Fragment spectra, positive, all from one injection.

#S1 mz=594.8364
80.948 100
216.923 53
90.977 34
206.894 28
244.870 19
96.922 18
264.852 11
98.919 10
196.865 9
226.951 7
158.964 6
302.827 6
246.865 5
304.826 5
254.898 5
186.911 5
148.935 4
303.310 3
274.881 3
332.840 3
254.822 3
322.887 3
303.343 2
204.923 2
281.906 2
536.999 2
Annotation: Reads as inorganic or metal-containing ion. tR 0.9 min.

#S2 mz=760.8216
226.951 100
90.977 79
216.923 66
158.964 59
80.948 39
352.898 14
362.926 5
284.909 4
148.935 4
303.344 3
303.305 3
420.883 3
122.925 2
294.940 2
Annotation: Probably not a sample metabolite as such: salt cluster ion, C10H10O20ClNa12+. tR 0.9 min.

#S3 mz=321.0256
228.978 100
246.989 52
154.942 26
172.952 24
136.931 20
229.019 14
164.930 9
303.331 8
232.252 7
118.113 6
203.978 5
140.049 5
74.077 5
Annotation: Reads as inorganic or metal-containing ion. tR 1.2 min.

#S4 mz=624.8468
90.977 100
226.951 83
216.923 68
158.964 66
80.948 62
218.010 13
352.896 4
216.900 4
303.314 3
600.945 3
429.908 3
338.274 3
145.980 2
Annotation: Reads as inorganic or metal-containing ion. tR 0.9 min.

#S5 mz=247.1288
72.081 100 C4H10N+ valine immonium
84.045 50 C4H6NO+
118.086 48 C5H12NO2+ (piece *NC(C(=O)O)C(C)C)
184.097 24 C9H14NO3+
130.050 16 C5H8NO3+ (piece *C(=O)CCC(N)C(=O)O)
230.103 9 C10H16NO5+
156.102 6 C8H14NO2+
232.935 6
247.129 4 C10H19N2O5+ (precursor)
55.055 3
214.925 2
Annotation: Likely gamma-glutamylvaline, CC(C)C(NC(=O)CCC(N)C(=O)O)C(=O)O (C10H18N2O5, [M+H]+). tR 1.3 min.
Ranked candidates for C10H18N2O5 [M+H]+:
gamma-glutamylvaline, CC(C)C(NC(=O)CCC(N)C(=O)O)C(=O)O 0.71
2-amino-5-[[(1S)-1-carboxybutyl]amino]-5-oxopentanoic acid, CCCC(NC(=O)CCC(N)C(=O)O)C(=O)O 0.04
none of these 0.25

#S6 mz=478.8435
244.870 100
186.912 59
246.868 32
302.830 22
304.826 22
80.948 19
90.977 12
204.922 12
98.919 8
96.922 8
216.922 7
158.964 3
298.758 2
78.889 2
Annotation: Reads as inorganic or metal-containing ion. tR 0.9 min.

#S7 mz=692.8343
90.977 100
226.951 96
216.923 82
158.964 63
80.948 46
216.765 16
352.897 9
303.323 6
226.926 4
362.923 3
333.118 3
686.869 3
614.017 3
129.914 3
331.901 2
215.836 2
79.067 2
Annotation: Reads as inorganic or metal-containing ion. tR 0.8 min.

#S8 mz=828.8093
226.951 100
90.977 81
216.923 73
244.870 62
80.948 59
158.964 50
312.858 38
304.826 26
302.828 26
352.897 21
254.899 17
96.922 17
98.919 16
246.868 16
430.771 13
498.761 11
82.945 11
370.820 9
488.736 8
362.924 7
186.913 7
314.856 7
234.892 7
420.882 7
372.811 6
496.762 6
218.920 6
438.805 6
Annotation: Probably not a sample metabolite as such: salt cluster ion, C11H11O22ClNa13+. tR 0.9 min.

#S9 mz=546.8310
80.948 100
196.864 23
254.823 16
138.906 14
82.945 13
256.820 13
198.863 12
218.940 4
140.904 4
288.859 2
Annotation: Reads as inorganic or metal-containing ion. tR 0.9 min.

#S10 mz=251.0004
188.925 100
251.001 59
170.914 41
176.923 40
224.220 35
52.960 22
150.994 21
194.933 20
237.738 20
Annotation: Reads as inorganic or metal-containing ion. tR 1.3 min.

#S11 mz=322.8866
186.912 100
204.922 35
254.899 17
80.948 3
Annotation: Reads as inorganic or metal-containing ion. tR 0.9 min.

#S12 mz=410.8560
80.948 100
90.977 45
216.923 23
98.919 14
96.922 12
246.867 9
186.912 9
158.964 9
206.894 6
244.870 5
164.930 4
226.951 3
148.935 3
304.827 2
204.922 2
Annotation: Reads as inorganic or metal-containing ion. tR 0.9 min.

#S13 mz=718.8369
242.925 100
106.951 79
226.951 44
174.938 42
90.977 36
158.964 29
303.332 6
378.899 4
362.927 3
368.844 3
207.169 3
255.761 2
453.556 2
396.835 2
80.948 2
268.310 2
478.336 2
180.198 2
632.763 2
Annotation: Probably not a sample metabolite as such: salt cluster ion, C10H10O20Na10K+. tR 0.9 min.

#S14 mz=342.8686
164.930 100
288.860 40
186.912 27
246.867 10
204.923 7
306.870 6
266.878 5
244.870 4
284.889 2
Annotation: Reads as inorganic or metal-containing ion. tR 0.9 min.

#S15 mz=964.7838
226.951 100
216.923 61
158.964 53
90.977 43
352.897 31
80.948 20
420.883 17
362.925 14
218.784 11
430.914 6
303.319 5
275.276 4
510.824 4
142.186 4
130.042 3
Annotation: Probably not a sample metabolite as such: salt cluster ion, C13H13O26ClNa15+. tR 0.9 min.

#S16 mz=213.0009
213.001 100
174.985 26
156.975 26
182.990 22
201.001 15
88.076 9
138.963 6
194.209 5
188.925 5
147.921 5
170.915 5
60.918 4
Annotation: Mass differences fit CH2O to 182.990. tR 1.3 min.

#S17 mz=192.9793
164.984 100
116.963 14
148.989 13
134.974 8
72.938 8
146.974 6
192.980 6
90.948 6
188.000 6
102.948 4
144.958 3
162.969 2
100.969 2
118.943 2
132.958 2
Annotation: Reads as inorganic or metal-containing ion. tR 0.8 min.

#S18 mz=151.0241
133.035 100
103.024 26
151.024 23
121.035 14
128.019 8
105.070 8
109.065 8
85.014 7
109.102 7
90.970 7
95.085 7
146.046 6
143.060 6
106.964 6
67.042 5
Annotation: No confident match or formula. tR 0.8 min.

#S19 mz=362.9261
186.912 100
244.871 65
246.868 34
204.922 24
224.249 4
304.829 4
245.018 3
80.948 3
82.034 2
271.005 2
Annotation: Reads as inorganic or metal-containing ion. tR 0.9 min.

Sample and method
MS platform: Q Exactive HF
Preparation in this study: Cells extracted with 20% or 80% methanol; analysed by LC-MS/MS on a Q Exactive HF.
Extract: 20% methanol
Medium: LB
Run type: medium control
Dataset: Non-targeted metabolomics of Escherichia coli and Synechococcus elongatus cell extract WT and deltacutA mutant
